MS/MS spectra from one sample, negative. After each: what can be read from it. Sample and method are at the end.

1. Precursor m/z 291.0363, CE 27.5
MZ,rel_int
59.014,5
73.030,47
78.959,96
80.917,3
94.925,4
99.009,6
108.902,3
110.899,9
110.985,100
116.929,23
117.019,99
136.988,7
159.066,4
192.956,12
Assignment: Likely formula C10H12O10 ([M-H]-, ion C10H11O10-). Much of the strong signal is not assigned to this ion.

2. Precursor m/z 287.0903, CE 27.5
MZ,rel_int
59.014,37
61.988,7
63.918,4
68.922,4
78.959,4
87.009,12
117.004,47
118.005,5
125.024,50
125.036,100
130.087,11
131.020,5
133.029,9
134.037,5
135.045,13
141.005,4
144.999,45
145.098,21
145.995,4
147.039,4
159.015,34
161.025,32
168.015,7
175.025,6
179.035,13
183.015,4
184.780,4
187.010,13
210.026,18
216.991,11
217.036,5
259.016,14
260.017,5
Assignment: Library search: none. No formula scored well. Fragments with one fitting formula: 145.098 C6H13N2O2-, 130.087 C6H12NO2-, 125.036 C5H5N2O2-, 125.024 C6H5O3-, 87.009 C3H3O3-, 59.014 C2H3O2-.

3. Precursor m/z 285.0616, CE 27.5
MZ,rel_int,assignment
59.014,12,C2H3O2-
108.022,100,C6H4O2-•
109.030,15,C6H5O2-
119.050,5,C8H7O-
120.996,5,
125.873,4,
152.011,67,C7H4O4-•
153.019,29,C7H5O4-
174.992,4,
186.956,3,
202.987,8,
217.003,4,
285.062,76,precursor
Assignment: Tentatively O=C(O)c1cc(OC2OCC(O)C(O)C2O)ccc1O or a related isomer (C12H14O8, [M-H]-). Class: Organooxygen compounds.
Chance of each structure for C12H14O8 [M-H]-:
O=C(O)c1cc(OC2OCC(O)C(O)C2O)ccc1O (0.41)
2,3-dihydroxybenzoic acid, O=C(O)c1cccc(OC2OCC(O)C(O)C2O)c1O (0.04)
other (0.55)

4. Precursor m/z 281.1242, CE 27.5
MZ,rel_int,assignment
59.014,100,C2H3O2-
221.103,4,
Assignment: Likely formula C9H18O6 ([M+CH3COO]-, ion C11H21O8-).
Chance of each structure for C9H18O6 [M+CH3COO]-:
2-(hydroxymethyl)-6-propan-2-yloxyoxane-3,4,5-triol, CC(C)OC1OC(CO)C(O)C(O)C1O (0.11)
2,5-bis(hydroxymethyl)-2-propan-2-yloxyoxolane-3,4-diol, CC(C)OC1(CO)OC(CO)C(O)C1O (0.04)
other (0.85)

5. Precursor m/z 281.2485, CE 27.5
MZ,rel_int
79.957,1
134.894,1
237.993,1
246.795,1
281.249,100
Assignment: Composition C18H33O2-; not identified further.

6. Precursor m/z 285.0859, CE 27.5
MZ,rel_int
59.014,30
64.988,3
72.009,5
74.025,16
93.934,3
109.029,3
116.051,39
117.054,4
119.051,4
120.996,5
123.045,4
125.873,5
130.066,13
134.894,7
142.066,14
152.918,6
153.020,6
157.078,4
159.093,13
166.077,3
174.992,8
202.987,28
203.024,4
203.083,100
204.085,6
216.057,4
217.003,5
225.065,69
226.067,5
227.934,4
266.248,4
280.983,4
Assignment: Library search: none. No formula scored well. Mass differences fit C2H4O2 to 225.065. Fragments with one fitting formula: 159.093 C10H11N2-, 142.066 C10H8N-, 130.066 C9H8N-, 116.051 C8H6N-, 74.025 C2H4NO2-, 59.014 C2H3O2-. Possible markers: 74.025 (glycinate).

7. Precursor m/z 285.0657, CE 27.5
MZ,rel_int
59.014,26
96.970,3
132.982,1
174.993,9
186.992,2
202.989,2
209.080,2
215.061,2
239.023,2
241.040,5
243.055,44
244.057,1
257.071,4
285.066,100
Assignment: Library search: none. No formula scored well. Mass differences fit C2H2O to 243.055. Fragments with one fitting formula: 59.014 C2H3O2-.

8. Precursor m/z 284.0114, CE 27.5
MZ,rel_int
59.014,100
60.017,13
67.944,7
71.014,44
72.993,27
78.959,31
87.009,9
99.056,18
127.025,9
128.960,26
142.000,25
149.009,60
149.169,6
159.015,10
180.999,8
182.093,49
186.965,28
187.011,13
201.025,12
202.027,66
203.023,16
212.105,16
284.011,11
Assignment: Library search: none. No formula scored well. Fragments with one fitting formula: 72.993 C2HO3-, 71.014 C3H3O2-, 59.014 C2H3O2-.

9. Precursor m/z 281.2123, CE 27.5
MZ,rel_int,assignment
56.894,1,
57.035,1,C3H5O-
59.014,5,C2H3O2-
61.988,2,
98.956,1,
111.082,3,C7H11O-
127.113,4,C8H15O-
136.892,2,
157.087,33,C8H13O3-
164.048,9,
263.202,37,C17H27O2- (H2O lost)
264.206,2,
281.212,100,precursor
Assignment: Tentatively the lipid FA 17:2;O (C17H30O3, [M-H]-).

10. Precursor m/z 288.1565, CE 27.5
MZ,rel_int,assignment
59.014,14,C2H3O2-
61.988,100,
88.040,3,
97.030,3,
109.030,11,C6H5O2-
123.045,8,C7H7O2-
125.025,10,C6H5O3-
133.029,4,
135.045,5,C8H7O2-
137.024,5,C7H5O3-
151.040,4,C8H7O3-
161.025,9,
172.098,4,C8H14NO3-
179.035,5,
203.071,6,
205.050,4,
240.042,3,
245.082,8,
284.032,5,
Assignment: Tentative composition C12H22N3O5-.

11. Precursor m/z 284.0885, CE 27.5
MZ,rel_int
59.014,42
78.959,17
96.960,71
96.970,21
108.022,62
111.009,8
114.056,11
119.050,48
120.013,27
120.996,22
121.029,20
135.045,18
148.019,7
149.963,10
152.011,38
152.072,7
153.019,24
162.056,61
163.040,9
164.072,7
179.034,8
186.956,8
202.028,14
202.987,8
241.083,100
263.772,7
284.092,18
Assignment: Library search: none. No formula scored well. Mass differences fit HNCO to 241.083. Fragments with one fitting formula: 152.072 C8H10NO2-, 114.056 C5H8NO2-, 111.009 C5H3O3-, 59.014 C2H3O2-.

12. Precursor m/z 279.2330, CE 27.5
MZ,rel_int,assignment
59.011,1,
59.014,4,C2H3O2-
71.014,1,C3H3O2-
134.895,1,
197.223,1,
256.759,1,
261.223,1,C18H29O- (H2O lost)
279.233,100,precursor
Assignment: Likely the lipid FA 18:2 (C18H32O2, [M-H]-).

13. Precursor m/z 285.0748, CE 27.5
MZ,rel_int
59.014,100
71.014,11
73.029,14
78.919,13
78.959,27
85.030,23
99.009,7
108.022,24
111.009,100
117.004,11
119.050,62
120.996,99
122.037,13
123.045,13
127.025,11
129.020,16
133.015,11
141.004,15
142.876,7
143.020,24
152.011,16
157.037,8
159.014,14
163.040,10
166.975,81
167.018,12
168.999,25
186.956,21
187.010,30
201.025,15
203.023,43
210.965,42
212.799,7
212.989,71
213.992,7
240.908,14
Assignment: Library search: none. No formula scored well. Fragments with one fitting formula: 129.020 C5H5O4-, 123.045 C7H7O2-, 111.009 C5H3O3-, 99.009 C4H3O3-, 85.030 C4H5O2-, 73.029 C3H5O2-, 71.014 C3H3O2-, 59.014 C2H3O2-.

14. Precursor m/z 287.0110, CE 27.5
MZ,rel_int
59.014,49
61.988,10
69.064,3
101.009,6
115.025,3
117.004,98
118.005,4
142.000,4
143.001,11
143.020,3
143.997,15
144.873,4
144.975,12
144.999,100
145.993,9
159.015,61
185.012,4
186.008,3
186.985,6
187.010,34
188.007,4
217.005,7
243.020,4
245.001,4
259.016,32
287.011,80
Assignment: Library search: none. No formula scored well. Mass differences fit CO to 259.016. Fragments with one fitting formula: 59.014 C2H3O2-.

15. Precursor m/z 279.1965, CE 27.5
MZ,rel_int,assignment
57.034,2,C3H5O-
59.013,1,C2H3O2-
69.079,1,
69.083,3,
83.050,3,C5H7O-
96.960,2,
110.048,1,
111.082,6,C7H11O-
121.102,1,C9H13-
127.113,2,C8H15O-
134.894,1,
149.097,3,C10H13O-
171.103,9,C9H15O3-
183.102,2,C10H15O3- (C7H12 lost)
235.207,1,C16H27O- (CO2 lost)
255.744,1,
261.186,1,C17H25O2- (H2O lost)
279.197,100,precursor
Assignment: Tentatively the lipid FA 17:3;O (C17H28O3, [M-H]-).

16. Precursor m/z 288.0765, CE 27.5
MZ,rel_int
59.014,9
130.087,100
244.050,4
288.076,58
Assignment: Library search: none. Formula candidates: C8H18NO8S- (77% of fragment height). Fragments with one fitting formula: 130.087 C6H12NO2-, 59.014 C2H3O2-.

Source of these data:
Species named by the depositors: Sagittaria trifolia
MS platform: Q Exactive
Dataset: Reference metabolome of Sagittaria trifolia, several tissues, redundant spectra removed
